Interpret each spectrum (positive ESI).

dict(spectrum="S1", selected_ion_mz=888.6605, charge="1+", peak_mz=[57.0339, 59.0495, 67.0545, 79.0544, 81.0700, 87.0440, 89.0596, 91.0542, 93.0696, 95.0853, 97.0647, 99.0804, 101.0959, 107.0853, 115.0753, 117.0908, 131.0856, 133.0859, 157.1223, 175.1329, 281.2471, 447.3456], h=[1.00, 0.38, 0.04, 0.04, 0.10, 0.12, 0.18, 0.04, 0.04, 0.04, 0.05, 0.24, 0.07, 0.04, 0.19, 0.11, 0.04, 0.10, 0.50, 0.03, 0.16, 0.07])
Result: Ion formula probably C45H94NO15+. RT 7.5 min.
Assigned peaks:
57.0339 C3H5O+
59.0495 C3H7O+
67.0545 C5H7+
81.0700 C6H9+
87.0440 C4H7O2+
89.0596 C4H9O2+
91.0542 C7H7+
93.0696 C7H9+
95.0853 C7H11+
97.0647 C6H9O+
99.0804 C6H11O+
101.0959 C6H13O+
115.0753 C6H11O2+
117.0908 C6H13O2+
131.0856 C10H11+
157.1223 C9H17O2+
281.2471 C18H33O2+
447.3456 C28H47O4+
Chance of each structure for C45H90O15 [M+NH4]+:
C=CCOC(C)COC(C)COC(C)COC(C)COC(C)COC(C)COC(C)COC(C)COC(C)COC(C)COC(C)COC(C)COC(C)COC(C)CO (in silico): 0.10
other: 0.90

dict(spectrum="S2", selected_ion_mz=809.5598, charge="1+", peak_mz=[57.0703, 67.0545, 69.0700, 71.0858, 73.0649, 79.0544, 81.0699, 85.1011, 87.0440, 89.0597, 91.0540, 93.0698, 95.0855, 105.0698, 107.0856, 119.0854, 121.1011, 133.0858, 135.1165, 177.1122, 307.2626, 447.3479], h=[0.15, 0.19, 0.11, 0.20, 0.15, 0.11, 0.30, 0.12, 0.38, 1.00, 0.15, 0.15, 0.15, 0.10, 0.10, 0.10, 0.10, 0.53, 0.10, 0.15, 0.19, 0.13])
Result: C40H82NaO14+; most likely C40H82O14 as [M+Na]+. No structure assigned. Likely class: Organooxygen compounds. Another ion of the same compound would help confirm this. RT 7.5 min.
Assigned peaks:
57.0703 C4H9+
67.0545 C5H7+
69.0700 C5H9+
71.0858 C5H11+
73.0649 C4H9O+
79.0544 C6H7+
81.0699 C6H9+
85.1011 C6H13+
87.0440 C4H7O2+
89.0597 C4H9O2+
91.0540 C7H7+
93.0698 C7H9+
95.0855 C7H11+
105.0698 C8H9+
107.0856 C8H11+
119.0854 C9H11+
121.1011 C9H13+
135.1165 C10H15+
177.1122 C8H17O4+
307.2626 C20H35O2+

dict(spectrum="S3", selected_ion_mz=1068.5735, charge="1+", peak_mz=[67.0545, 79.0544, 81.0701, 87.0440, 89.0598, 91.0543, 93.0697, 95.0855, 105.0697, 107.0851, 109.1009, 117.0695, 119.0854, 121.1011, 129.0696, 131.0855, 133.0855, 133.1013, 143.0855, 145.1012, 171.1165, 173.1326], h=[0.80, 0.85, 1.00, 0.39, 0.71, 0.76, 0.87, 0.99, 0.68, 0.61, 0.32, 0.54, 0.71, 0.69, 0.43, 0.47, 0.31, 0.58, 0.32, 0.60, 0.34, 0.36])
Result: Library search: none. Formula: undetermined. By mass alone: 173.1326 C13H17+, 171.1165 C13H15+, 145.1012 C11H13+, 143.0855 C11H11+, 131.0855 C10H11+, 129.0696 C10H9+, 121.1011 C9H13+, 119.0854 C9H11+, 117.0695 C9H9+, 109.1009 C8H13+, 107.0851 C8H11+, 105.0697 C8H9+, 95.0855 C7H11+, 93.0697 C7H9+, 91.0543 C7H7+, 89.0598 C4H9O2+, 87.0440 C4H7O2+, 81.0701 C6H9+, 79.0544 C6H7+, 67.0545 C5H7+. RT 7.9 min.

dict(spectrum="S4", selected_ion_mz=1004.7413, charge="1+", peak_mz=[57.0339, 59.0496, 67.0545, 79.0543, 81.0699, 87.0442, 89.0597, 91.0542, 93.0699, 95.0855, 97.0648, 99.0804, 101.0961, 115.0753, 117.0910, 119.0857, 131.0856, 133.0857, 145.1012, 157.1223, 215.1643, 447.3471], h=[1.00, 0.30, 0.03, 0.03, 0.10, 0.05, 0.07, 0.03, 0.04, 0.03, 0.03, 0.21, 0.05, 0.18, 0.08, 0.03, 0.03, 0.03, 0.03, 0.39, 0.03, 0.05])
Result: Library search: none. Formula: undetermined. By mass alone: 157.1223 C9H17O2+, 117.0910 C6H13O2+, 115.0753 C6H11O2+, 99.0804 C6H11O+, 89.0597 C4H9O2+, 87.0442 C4H7O2+, 81.0699 C6H9+, 59.0496 C3H7O+, 57.0339 C3H5O+. RT 7.9 min.

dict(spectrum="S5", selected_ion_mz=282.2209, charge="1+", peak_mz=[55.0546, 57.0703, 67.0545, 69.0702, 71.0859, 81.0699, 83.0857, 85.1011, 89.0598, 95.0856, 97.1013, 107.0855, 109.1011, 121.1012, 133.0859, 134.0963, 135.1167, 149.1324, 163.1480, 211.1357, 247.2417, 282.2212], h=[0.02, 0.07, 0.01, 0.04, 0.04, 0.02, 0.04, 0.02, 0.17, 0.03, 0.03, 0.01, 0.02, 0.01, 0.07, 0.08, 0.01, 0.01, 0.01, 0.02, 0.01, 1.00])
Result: The ion is C20H28N+. This scan alone may not settle the call. RT 8.0 min.
Assigned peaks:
55.0546 C4H7+
57.0703 C4H9+
67.0545 C5H7+
69.0702 C5H9+
71.0859 C5H11+
81.0699 C6H9+
83.0857 C6H11+
85.1011 C6H13+
95.0856 C7H11+
97.1013 C7H13+
107.0855 C8H11+
109.1011 C8H13+
121.1012 C9H13+
134.0963 C9H12N+
135.1167 C10H15+
149.1324 C11H17+
211.1357 C15H17N+•
282.2212 C20H28N+ (precursor)
Chance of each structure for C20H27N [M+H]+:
DBDPA, CC(C)(C)c1ccc(Nc2ccc(C(C)(C)C)cc2)cc1: 0.08
N-phenyl-4-(2,4,4-trimethylpentan-2-yl)aniline, CC(C)(C)CC(C)(C)c1ccc(Nc2ccccc2)cc1: 0.04
other: 0.88

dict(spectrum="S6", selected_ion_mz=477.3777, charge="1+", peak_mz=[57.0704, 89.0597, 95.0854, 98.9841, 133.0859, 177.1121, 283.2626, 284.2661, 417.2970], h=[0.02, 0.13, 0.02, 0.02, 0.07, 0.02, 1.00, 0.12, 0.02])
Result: [M+H]+ of C26H52O7; a weak lead is CCCCCCCCCCCCCCCC(=O)OCCOCCOCCOCCOCCO or something close to it. Likely class: Fatty Acyls. RT 8.0 min.
Assigned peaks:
283.2626 C18H35O2+
Chance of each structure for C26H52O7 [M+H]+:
CCCCCCCCCCCCCCCC(=O)OCCOCCOCCOCCOCCO: 0.67
other: 0.33

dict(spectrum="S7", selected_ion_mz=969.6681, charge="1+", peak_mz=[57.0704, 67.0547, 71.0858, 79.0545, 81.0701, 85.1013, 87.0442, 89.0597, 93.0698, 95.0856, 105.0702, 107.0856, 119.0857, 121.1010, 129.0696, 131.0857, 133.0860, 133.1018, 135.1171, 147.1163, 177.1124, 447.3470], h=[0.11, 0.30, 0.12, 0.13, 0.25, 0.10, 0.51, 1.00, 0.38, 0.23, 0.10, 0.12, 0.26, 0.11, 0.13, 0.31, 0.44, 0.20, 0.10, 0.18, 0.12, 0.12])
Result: C48H98NaO17+; most likely C48H98O17 as [M+Na]+. No structure assigned. Another ion of the same compound would help confirm this. RT 8.1 min.
Assigned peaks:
57.0704 C4H9+
67.0547 C5H7+
71.0858 C5H11+
79.0545 C6H7+
81.0701 C6H9+
85.1013 C6H13+
87.0442 C4H7O2+
89.0597 C4H9O2+
93.0698 C7H9+
95.0856 C7H11+
105.0702 C8H9+
107.0856 C8H11+
119.0857 C9H11+
121.1010 C9H13+
129.0696 C10H9+
131.0857 C10H11+
135.1171 C10H15+
147.1163 C11H15+
177.1124 C8H17O4+
447.3470 C28H47O4+

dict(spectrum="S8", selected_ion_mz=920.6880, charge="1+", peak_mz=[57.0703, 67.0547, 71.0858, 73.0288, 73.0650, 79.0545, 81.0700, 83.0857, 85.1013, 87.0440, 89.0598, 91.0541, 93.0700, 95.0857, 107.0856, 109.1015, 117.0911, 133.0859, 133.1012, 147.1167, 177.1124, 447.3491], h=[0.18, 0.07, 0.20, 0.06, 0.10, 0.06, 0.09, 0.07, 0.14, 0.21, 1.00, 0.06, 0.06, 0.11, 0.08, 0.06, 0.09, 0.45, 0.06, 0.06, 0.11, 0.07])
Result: C46H98NO16+; most likely C46H94O16 as [M+NH4]+. No structure assigned. Likely class: Organooxygen compounds. This scan alone may not settle the call. RT 8.1 min.
Assigned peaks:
57.0703 C4H9+
67.0547 C5H7+
71.0858 C5H11+
73.0288 C3H5O2+
73.0650 C4H9O+
79.0545 C6H7+
81.0700 C6H9+
83.0857 C6H11+
85.1013 C6H13+
87.0440 C4H7O2+
89.0598 C4H9O2+
91.0541 C7H7+
93.0700 C7H9+
95.0857 C7H11+
107.0856 C8H11+
109.1015 C8H13+
117.0911 C6H13O2+
147.1167 C11H15+
177.1124 C8H17O4+
Chance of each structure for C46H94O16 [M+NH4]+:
CCCCCCCCCCCCCCCCOCCOCCOCCOCCOCCOCCOCCOCCOCCOCCOCCOCCOCCOCCOCCO: 0.30
other: 0.70

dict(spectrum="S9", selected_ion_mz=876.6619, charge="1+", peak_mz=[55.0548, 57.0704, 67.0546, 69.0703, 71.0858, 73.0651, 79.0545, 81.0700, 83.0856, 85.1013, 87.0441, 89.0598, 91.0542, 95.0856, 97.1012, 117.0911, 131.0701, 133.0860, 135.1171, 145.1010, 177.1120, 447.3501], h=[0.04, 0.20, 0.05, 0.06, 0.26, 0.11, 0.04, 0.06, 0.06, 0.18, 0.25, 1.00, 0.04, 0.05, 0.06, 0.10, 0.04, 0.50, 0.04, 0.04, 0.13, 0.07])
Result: [M+NH4]+ of C44H90O15; a weak lead is CCCCCCCCCCCCCCCCOCCOCCOCCOCCOCCOCCOCCOCCOCCOCCOCCOCCOCCOCCO or something close to it. Likely class: Organooxygen compounds. RT 8.1 min.
Assigned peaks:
55.0548 C4H7+
57.0704 C4H9+
67.0546 C5H7+
69.0703 C5H9+
71.0858 C5H11+
73.0651 C4H9O+
79.0545 C6H7+
81.0700 C6H9+
83.0856 C6H11+
85.1013 C6H13+
87.0441 C4H7O2+
89.0598 C4H9O2+
91.0542 C7H7+
95.0856 C7H11+
97.1012 C7H13+
117.0911 C6H13O2+
131.0701 C6H11O3+
135.1171 C10H15+
145.1010 C11H13+
177.1120 C8H17O4+
Chance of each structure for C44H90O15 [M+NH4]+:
CCCCCCCCCCCCCCCCOCCOCCOCCOCCOCCOCCOCCOCCOCCOCCOCCOCCOCCOCCO: 0.58
other: 0.42

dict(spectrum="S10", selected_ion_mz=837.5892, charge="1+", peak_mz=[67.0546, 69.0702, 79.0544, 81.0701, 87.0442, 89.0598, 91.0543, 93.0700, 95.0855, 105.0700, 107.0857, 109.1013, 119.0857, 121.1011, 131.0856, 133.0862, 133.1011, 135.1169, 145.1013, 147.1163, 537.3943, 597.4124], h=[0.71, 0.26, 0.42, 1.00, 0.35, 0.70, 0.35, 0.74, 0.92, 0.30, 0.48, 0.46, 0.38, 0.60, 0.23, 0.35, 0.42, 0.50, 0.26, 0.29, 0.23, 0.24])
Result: [M+Na]+ of C42H86O14; a weak lead is CCCCCCCCCCCCCCCCOCCOCCOCCOCCOCCOCCOCCOCCOCCOCCOCCOCCOCCO or something close to it. Likely class: Organooxygen compounds. Another ion of the same compound would help confirm this. RT 8.1 min.
Assigned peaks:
67.0546 C5H7+
69.0702 C5H9+
79.0544 C6H7+
81.0701 C6H9+
87.0442 C4H7O2+
89.0598 C4H9O2+
91.0543 C7H7+
93.0700 C7H9+
95.0855 C7H11+
105.0700 C8H9+
107.0857 C8H11+
109.1013 C8H13+
119.0857 C9H11+
121.1011 C9H13+
131.0856 C10H11+
135.1169 C10H15+
145.1013 C11H13+
147.1163 C11H15+

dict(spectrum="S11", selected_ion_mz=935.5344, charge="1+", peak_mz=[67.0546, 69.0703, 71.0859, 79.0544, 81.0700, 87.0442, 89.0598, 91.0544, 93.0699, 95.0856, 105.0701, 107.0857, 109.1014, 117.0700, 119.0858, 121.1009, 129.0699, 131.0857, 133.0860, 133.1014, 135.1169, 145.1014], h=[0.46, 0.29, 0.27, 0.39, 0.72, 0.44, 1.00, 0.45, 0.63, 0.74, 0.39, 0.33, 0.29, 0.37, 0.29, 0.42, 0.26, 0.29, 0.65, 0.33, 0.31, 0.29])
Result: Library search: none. Formula: undetermined. By mass alone: 145.1014 C11H13+, 135.1169 C10H15+, 131.0857 C10H11+, 129.0699 C10H9+, 121.1009 C9H13+, 119.0858 C9H11+, 117.0700 C9H9+, 109.1014 C8H13+, 107.0857 C8H11+, 105.0701 C8H9+, 95.0856 C7H11+, 93.0699 C7H9+, 91.0544 C7H7+, 89.0598 C4H9O2+, 87.0442 C4H7O2+, 81.0700 C6H9+, 79.0544 C6H7+, 71.0859 C5H11+, 69.0703 C5H9+, 67.0546 C5H7+. RT 8.2 min.

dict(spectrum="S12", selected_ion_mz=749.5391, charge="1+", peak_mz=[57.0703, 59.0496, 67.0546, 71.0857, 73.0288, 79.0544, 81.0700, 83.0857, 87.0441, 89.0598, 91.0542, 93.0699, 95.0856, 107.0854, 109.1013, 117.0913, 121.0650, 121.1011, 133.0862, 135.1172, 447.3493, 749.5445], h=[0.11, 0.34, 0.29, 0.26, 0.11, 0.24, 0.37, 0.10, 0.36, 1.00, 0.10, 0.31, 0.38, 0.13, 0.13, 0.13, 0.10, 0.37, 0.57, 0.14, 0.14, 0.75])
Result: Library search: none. Ranked ion formulas (unconfirmed): C40H77O12+ (score 0.52, explains 96%). The first would be C40H76O12 as [M+H]+. Assuming C40H77O12+: peaks explained: 135.1172 C10H15+, 121.1011 C9H13+, 121.0650 C8H9O+, 117.0913 C6H13O2+, 109.1013 C8H13+, 107.0854 C8H11+, 95.0856 C7H11+, 93.0699 C7H9+, 91.0542 C7H7+, 89.0598 C4H9O2+, 87.0441 C4H7O2+, 83.0857 C6H11+, 81.0700 C6H9+, 79.0544 C6H7+, 73.0288 C3H5O2+, 71.0857 C5H11+, 67.0546 C5H7+, 59.0496 C3H7O+, 57.0703 C4H9+. RT 8.2 min.

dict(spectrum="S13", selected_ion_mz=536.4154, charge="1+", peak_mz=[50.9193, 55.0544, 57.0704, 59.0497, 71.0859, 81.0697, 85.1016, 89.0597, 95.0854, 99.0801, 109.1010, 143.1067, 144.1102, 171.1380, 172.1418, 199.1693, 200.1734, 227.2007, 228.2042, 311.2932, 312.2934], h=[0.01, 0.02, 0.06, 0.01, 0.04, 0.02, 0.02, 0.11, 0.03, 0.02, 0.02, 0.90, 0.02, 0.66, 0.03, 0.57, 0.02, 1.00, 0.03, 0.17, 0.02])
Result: [M+NH4]+ of C28H54O8; a weak lead is CCCCCCCCCCCC(=O)OCCOCCOCCOCCOCCOC(=O)CCCCC or something close to it. Likely class: Glycerolipids. RT 8.2 min.
Assigned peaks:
57.0704 C4H9+
143.1067 C8H15O2+
171.1380 C10H19O2+
199.1693 C12H23O2+
227.2007 C14H27O2+
311.2932 C20H39O2+
Chance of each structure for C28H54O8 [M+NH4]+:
CCCCCCCCCCCC(=O)OCCOCCOCCOCCOCCOC(=O)CCCCC: 0.67
other: 0.33

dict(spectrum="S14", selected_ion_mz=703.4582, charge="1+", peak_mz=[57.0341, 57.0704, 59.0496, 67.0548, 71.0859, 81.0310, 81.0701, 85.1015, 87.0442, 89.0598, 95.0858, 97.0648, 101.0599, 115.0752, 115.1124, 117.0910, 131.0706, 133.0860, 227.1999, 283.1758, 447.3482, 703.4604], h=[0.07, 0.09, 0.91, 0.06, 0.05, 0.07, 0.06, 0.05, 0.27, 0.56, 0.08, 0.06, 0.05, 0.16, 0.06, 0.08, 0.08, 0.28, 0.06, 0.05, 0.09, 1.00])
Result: C35H68NaO12+; most likely C35H68O12 as [M+Na]+. No structure assigned. Another ion of the same compound would help confirm this. RT 8.2 min.
Assigned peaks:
57.0341 C3H5O+
57.0704 C4H9+
59.0496 C3H7O+
67.0548 C5H7+
71.0859 C5H11+
81.0310 C3H6NaO+
81.0701 C6H9+
85.1015 C6H13+
87.0442 C4H7O2+
89.0598 C4H9O2+
95.0858 C7H11+
97.0648 C6H9O+
101.0599 C5H9O2+
115.0752 C6H11O2+
115.1124 C7H15O+
117.0910 C6H13O2+
131.0706 C6H11O3+
227.1999 C14H27O2+
283.1758 C12H27O7+
703.4604 C35H68NaO12+ (precursor)

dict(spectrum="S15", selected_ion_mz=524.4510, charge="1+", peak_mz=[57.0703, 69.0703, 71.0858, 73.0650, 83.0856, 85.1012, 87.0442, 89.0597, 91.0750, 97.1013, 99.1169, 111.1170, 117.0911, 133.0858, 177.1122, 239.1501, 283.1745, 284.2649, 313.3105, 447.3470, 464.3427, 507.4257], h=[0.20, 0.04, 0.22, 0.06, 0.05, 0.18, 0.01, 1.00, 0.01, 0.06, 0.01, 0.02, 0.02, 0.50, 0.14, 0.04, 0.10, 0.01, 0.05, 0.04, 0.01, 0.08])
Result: [M+NH4]+ of C28H58O7; a weak lead is CCCCCCCCCCCCCCCCOCCOCCOCCOCCOCCOCCO or something close to it. Likely class: Organooxygen compounds. RT 8.3 min.
Assigned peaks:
57.0703 C4H9+
71.0858 C5H11+
73.0650 C4H9O+
83.0856 C6H11+
85.1012 C6H13+
97.1013 C7H13+
283.1745 C12H27O7+
507.4257 C28H59O7+ (loss of NH3)
Chance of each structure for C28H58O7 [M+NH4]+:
CCCCCCCCCCCCCCCCOCCOCCOCCOCCOCCOCCO: 0.66
other: 0.34

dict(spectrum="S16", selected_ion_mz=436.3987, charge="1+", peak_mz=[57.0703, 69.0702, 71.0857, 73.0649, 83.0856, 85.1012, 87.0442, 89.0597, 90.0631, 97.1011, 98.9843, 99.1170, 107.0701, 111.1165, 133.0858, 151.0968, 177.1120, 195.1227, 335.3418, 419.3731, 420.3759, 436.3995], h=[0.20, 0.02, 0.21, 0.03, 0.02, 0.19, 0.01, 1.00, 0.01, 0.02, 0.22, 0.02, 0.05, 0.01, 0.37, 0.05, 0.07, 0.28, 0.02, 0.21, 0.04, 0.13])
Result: Likely 2-[2-[2-(2-hexadecoxyethoxy)ethoxy]ethoxy]ethanol, CCCCCCCCCCCCCCCCOCCOCCOCCOCCO or a close isomer (C24H50O5, [M+NH4]+). Likely class: Organooxygen compounds. RT 8.4 min.
Assigned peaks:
57.0703 C4H9+
71.0857 C5H11+
85.1012 C6H13+
107.0701 C4H11O3+
151.0968 C6H15O4+
195.1227 C8H19O5+
419.3731 C24H51O5+ (loss of NH3)
436.3995 C24H54NO5+ (precursor)
Chance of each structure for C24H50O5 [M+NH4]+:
2-[2-[2-(2-hexadecoxyethoxy)ethoxy]ethoxy]ethanol, CCCCCCCCCCCCCCCCOCCOCCOCCOCCO: 0.70
other: 0.30

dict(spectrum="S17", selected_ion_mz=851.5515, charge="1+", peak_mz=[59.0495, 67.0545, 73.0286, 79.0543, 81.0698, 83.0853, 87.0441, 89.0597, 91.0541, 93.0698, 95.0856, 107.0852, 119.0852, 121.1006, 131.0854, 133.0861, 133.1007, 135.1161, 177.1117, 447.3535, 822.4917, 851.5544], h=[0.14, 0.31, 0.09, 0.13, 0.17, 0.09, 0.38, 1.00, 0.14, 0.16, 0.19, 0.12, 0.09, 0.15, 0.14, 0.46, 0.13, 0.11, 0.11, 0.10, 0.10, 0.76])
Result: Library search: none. Formula: undetermined. By mass alone: 135.1161 C10H15+, 131.0854 C10H11+, 121.1006 C9H13+, 119.0852 C9H11+, 107.0852 C8H11+, 95.0856 C7H11+, 93.0698 C7H9+, 91.0541 C7H7+, 89.0597 C4H9O2+, 87.0441 C4H7O2+, 83.0853 C6H11+, 81.0698 C6H9+, 79.0543 C6H7+, 73.0286 C3H5O2+, 67.0545 C5H7+, 59.0495 C3H7O+. RT 8.4 min.

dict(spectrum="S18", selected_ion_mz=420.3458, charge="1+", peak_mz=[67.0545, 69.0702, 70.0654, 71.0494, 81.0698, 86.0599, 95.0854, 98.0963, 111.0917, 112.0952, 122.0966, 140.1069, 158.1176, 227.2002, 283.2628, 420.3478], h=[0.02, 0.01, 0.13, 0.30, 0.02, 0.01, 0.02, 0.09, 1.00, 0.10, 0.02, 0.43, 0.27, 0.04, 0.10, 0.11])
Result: The ion is C26H46NO3+. RT 8.6 min.
Assigned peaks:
70.0654 C4H8N+
71.0494 C4H7O+
98.0963 C6H12N+
140.1069 C8H14NO+
158.1176 C8H16NO2+
227.2002 C14H27O2+
283.2628 C18H35O2+
420.3478 C26H46NO3+ (precursor)

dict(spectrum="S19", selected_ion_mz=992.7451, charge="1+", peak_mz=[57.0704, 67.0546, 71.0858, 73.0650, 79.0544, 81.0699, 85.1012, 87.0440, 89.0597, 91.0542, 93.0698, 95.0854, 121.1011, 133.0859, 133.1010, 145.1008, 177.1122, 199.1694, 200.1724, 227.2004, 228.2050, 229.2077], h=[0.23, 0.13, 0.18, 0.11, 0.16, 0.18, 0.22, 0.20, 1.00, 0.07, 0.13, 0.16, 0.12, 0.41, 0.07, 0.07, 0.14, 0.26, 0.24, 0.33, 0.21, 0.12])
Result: [M+NH4]+ of C50H102O17; a weak lead is CCCCCCCCCCCCCCCCCCOCCOCCOCCOCCOCCOCCOCCOCCOCCOCCOCCOCCOCCOCCOCCOCCO or something close to it. RT 8.7 min.
Assigned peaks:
57.0704 C4H9+
67.0546 C5H7+
71.0858 C5H11+
73.0650 C4H9O+
79.0544 C6H7+
81.0699 C6H9+
85.1012 C6H13+
87.0440 C4H7O2+
89.0597 C4H9O2+
91.0542 C7H7+
93.0698 C7H9+
95.0854 C7H11+
121.1011 C9H13+
145.1008 C11H13+
177.1122 C8H17O4+
199.1694 C12H23O2+
227.2004 C14H27O2+
Chance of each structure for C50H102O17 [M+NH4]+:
CCCCCCCCCCCCCCCCCCOCCOCCOCCOCCOCCOCCOCCOCCOCCOCCOCCOCCOCCOCCOCCOCCO: 0.58
other: 0.42

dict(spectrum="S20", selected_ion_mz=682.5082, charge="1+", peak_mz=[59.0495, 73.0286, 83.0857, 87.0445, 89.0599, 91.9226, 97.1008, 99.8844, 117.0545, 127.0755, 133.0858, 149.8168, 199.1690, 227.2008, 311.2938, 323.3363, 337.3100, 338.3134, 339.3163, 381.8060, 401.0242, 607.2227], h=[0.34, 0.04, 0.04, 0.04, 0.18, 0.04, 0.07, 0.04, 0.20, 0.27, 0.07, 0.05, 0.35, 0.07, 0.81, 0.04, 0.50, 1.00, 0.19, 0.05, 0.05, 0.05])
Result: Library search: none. Formula: undetermined. By mass alone: 127.0755 C7H11O2+, 117.0545 C5H9O3+, 97.1008 C7H13+, 89.0599 C4H9O2+, 59.0495 C3H7O+. RT 8.8 min.

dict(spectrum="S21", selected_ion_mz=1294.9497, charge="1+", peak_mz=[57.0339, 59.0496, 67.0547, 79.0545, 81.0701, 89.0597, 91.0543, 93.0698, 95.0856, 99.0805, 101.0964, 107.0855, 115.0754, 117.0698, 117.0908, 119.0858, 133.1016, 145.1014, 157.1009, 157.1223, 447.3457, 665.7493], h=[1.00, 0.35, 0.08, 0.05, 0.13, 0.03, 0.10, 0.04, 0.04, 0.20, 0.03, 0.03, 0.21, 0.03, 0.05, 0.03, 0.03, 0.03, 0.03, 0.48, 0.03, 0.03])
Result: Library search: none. Formula: undetermined. By mass alone: 157.1223 C9H17O2+, 115.0754 C6H11O2+, 99.0805 C6H11O+, 91.0543 C7H7+, 81.0701 C6H9+, 67.0547 C5H7+, 59.0496 C3H7O+, 57.0339 C3H5O+. RT 8.8 min.

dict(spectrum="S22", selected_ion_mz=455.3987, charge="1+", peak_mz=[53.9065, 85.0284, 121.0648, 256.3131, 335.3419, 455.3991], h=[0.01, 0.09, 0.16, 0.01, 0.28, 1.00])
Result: Ion formula probably C30H51N2O+. RT 8.9 min.
Assigned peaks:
121.0648 C8H9O+
335.3419 C22H43N2+
455.3991 C30H51N2O+ (precursor)

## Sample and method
Sample origin: Homo sapiens
MS platform: Q Exactive
Study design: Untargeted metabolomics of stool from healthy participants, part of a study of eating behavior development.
Clinical group: healthy
Extract: ethanol-water (9:1)
Material: stool
Method: C18 RP-UHPLC, Q Exactive, positive mode
Project: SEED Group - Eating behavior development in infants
